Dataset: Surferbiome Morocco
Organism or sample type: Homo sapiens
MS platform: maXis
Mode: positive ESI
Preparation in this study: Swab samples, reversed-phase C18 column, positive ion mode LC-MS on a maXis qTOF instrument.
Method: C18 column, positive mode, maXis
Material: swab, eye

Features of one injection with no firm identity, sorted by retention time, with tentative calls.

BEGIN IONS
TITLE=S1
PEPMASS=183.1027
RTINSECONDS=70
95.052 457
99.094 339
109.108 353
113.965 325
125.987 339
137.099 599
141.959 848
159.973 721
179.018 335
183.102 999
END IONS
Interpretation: Best ion formula, uncertain: C10H15O3+. Some main peaks are unassigned, so the spectrum may be mixed.

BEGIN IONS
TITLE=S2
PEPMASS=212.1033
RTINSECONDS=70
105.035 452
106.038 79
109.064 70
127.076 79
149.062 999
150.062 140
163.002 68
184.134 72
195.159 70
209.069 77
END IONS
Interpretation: Formula candidates: C9H14N3O3+ (score 0.12, explains 47%). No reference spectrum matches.

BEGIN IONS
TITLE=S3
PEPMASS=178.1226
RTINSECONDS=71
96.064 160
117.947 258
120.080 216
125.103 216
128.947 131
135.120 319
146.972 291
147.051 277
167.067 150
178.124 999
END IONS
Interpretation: Best ion formula, uncertain: C11H16NO+. A better scan would help confirm this. Some main peaks are unassigned, so the spectrum may be mixed.

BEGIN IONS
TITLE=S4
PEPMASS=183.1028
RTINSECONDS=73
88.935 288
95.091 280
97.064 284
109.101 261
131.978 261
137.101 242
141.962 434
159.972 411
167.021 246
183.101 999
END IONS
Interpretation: Neutral losses: C2H2O3 to 109.101. Best ion formula, uncertain: C10H15O3+. Some main peaks are unassigned, so the spectrum may be mixed.

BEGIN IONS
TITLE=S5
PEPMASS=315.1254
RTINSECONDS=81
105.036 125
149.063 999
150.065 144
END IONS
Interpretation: Best ion formula, uncertain: C18H19O5+. This ion alone may not settle the call. Some main peaks are unassigned, so the spectrum may be mixed.

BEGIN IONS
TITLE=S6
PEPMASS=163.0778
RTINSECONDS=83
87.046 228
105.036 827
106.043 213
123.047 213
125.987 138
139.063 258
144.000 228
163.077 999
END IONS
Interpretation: Best ion formula, uncertain: C10H11O2+. A better scan would help confirm this.
Ranked candidates for C10H10O2 [M+H]+: Allyl benzoate, C=CCOC(=O)c1ccccc1, p=0.24 | Benzoylacetone, CC(=O)CC(=O)c1ccccc1, p=0.06 | cyclopropyl benzoate, O=C(OC1CC1)c1ccccc1, p=0.04 | not listed, p=0.66

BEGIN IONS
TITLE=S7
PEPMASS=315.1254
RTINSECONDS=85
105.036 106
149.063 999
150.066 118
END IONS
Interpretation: Likely Diethylene glycol dibenzoate, O=C(OCCOCCOC(=O)c1ccccc1)c1ccccc1 or a close isomer (C18H18O5, [M+H]+).
Ranked candidates for C18H18O5 [M+H]+: Diethylene glycol dibenzoate, O=C(OCCOCCOC(=O)c1ccccc1)c1ccccc1, p=0.42 | not listed, p=0.58

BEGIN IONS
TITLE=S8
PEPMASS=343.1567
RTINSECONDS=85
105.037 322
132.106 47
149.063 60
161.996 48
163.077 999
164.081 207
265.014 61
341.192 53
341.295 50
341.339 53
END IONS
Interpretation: Likely Di(propylene glycol) dibenzoate, CC(COCC(C)OC(=O)c1ccccc1)OC(=O)c1ccccc1 or a close isomer (C20H22O5, [M+H]+). A better scan would help confirm this.
Ranked candidates for C20H22O5 [M+H]+: Di(propylene glycol) dibenzoate, CC(COCC(C)OC(=O)c1ccccc1)OC(=O)c1ccccc1, p=0.47 | 2-(2-benzoyloxypropoxy)propyl benzoate, CC(COC(=O)c1ccccc1)OCC(C)OC(=O)c1ccccc1, p=0.08 | 3-(3-benzoyloxypropoxy)propyl benzoate, O=C(OCCCOCCCOC(=O)c1ccccc1)c1ccccc1, p=0.07 | not listed, p=0.38

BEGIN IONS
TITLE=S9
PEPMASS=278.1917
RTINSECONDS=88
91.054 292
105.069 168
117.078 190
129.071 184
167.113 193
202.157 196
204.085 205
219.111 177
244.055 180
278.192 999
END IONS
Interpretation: Best ion formula, uncertain: C20H24N+. Some main peaks are unassigned, so the spectrum may be mixed.

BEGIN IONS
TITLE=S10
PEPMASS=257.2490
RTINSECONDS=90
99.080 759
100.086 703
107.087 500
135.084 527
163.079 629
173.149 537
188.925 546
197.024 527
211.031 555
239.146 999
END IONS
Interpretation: No formula scored well. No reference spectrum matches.

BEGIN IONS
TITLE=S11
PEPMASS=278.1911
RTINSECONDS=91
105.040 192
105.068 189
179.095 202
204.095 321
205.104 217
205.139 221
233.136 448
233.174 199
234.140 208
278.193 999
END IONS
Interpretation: Best ion formula, uncertain: C20H24N+. Some main peaks are unassigned, so the spectrum may be mixed.

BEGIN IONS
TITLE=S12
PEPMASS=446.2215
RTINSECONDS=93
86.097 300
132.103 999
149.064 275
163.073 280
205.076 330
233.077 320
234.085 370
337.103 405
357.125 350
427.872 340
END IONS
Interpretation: By mass alone: 86.097 C5H12N+. Often a marker: 86.097 (leucine or isoleucine immonium); isomers are possible. No formula scored well. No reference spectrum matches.

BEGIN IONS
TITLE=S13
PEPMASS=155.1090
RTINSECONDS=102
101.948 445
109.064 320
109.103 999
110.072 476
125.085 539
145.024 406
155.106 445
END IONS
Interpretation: Neutral losses: CH2O2 to 109.103. Best ion formula, uncertain: C9H15O2+. A better scan would help confirm this.

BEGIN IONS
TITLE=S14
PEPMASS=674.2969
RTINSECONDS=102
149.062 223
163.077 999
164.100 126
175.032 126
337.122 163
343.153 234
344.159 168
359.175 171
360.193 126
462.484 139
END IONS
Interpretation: Formula candidates: C31H49NO13P+ (score 0.18, explains 78%). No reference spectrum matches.

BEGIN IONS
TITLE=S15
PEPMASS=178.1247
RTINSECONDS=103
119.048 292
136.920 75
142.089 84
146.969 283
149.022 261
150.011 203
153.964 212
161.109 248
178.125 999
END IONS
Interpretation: Best ion formula, uncertain: C11H16NO+. A better scan would help confirm this.

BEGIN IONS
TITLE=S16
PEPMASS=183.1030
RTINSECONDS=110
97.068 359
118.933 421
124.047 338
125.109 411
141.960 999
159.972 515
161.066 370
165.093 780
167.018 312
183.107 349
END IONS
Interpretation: Neutral losses: H2O to 165.093. The ion is C10H15O3+. A better scan would help confirm this. Some main peaks are unassigned, so the spectrum may be mixed.

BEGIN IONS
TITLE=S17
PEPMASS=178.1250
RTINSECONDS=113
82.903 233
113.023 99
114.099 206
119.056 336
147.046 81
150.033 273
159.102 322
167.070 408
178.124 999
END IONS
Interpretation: Best ion formula, uncertain: C11H16NO+. A better scan would help confirm this. Some main peaks are unassigned, so the spectrum may be mixed.

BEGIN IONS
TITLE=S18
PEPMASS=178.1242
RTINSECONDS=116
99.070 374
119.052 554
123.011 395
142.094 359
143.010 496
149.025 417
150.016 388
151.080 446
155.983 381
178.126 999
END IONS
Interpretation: Best ion formula, uncertain: C11H16NO+. A better scan would help confirm this. Some main peaks are unassigned, so the spectrum may be mixed.

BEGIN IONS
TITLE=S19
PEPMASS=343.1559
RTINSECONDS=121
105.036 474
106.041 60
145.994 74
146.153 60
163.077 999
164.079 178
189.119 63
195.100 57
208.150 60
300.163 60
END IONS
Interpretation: [M+H]+ of C20H22O5; a weak lead is Di(propylene glycol) dibenzoate, CC(COCC(C)OC(=O)c1ccccc1)OC(=O)c1ccccc1 or something close to it. A better scan would help confirm this.
Ranked candidates for C20H22O5 [M+H]+: Di(propylene glycol) dibenzoate, CC(COCC(C)OC(=O)c1ccccc1)OC(=O)c1ccccc1, p=0.39 | 3-(3-benzoyloxypropoxy)propyl benzoate, O=C(OCCCOCCCOC(=O)c1ccccc1)c1ccccc1, p=0.05 | 2-(2-benzoyloxypropoxy)propyl benzoate, CC(COC(=O)c1ccccc1)OCC(C)OC(=O)c1ccccc1, p=0.05 | not listed, p=0.51

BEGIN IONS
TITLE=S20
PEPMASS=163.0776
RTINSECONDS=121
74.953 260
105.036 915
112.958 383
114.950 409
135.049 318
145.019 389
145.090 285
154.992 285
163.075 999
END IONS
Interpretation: Best ion formula, uncertain: C10H11O2+. A better scan would help confirm this. Some main peaks are unassigned, so the spectrum may be mixed.

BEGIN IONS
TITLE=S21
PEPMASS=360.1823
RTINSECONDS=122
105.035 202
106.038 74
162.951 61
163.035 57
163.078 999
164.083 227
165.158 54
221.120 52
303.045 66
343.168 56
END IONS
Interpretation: Best ion formula, uncertain: C20H26NO5+. A better scan would help confirm this.

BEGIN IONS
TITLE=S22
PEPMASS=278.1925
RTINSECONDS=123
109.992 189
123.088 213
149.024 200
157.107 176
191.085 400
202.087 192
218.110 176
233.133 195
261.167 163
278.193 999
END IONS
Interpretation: Neutral losses: NH3 to 261.167, C2H7N to 233.133. Best ion formula, uncertain: C20H24N+.

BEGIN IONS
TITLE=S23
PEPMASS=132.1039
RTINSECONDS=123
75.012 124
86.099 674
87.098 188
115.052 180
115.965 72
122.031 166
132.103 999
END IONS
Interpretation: Neutral losses: CH2O2 to 86.099. C6H14NO2+; most likely C6H13NO2 as [M+H]+. No structure assigned.

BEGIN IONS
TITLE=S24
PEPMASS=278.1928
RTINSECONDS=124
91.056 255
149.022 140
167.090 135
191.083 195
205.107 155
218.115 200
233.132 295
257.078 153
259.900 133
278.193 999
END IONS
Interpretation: The ion is C20H24N+.

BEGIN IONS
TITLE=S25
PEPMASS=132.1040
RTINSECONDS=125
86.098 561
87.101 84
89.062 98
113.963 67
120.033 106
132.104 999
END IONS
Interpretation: Neutral losses: CH2O2 to 86.098. C6H14NO2+; most likely C6H13NO2 as [M+H]+. No structure assigned. Likely class: Carboxylic acids and derivatives.
Ranked candidates for C6H13NO2 [M+H]+: Leucine, CC(C)CC(N)C(=O)O, p=0.26 | Isoleucine, CCC(C)C(N)C(=O)O, p=0.03 | not listed, p=0.71

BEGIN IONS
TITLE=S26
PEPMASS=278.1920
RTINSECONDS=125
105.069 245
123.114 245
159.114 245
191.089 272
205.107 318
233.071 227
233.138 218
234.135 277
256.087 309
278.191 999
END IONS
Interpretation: Best ion formula, uncertain: C20H24N+. Some main peaks are unassigned, so the spectrum may be mixed.

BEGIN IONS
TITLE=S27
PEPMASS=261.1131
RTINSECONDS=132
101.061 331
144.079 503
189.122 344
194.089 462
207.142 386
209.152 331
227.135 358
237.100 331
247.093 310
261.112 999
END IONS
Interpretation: Best ion formula, uncertain: C13H18NaO4+. This ion alone may not settle the call. Some main peaks are unassigned, so the spectrum may be mixed.

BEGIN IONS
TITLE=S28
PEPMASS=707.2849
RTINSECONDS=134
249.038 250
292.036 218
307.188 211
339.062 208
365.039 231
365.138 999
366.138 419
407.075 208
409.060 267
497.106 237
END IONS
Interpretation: Best ion formula, uncertain: C40H44NaO10+. This ion alone may not settle the call.

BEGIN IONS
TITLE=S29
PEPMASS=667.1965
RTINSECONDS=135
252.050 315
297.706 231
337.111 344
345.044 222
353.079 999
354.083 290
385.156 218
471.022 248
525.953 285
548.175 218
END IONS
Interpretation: Formula candidates: C24H35N4O18+ (score 0.13, explains 77%). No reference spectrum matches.

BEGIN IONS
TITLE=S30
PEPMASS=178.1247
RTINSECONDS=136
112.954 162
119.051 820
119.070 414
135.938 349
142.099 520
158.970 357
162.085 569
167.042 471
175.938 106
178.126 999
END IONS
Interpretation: Neutral losses: C3H9N to 119.051. No formula scored well. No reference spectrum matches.

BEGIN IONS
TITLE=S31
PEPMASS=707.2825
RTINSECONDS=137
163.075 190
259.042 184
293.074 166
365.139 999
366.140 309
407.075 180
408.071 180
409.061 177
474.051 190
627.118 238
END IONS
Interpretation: Best ion formula, uncertain: C40H44NaO10+. This ion alone may not settle the call.

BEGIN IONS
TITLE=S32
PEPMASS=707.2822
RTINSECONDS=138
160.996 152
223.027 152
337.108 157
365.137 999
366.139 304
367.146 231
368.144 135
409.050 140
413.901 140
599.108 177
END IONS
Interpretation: Best ion formula, uncertain: C40H44NaO10+. This ion alone may not settle the call.

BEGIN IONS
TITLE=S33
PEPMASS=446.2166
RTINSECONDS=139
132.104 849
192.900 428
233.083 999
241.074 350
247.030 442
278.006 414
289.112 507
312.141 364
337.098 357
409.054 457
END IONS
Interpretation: By mass alone: 132.104 C6H14NO2+. No formula scored well. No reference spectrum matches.

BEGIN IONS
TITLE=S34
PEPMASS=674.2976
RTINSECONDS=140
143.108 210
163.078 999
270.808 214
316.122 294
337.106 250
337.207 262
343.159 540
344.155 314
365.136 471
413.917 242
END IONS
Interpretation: Formula candidates: C31H49NO13P+ (score 0.20, explains 78%). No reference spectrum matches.
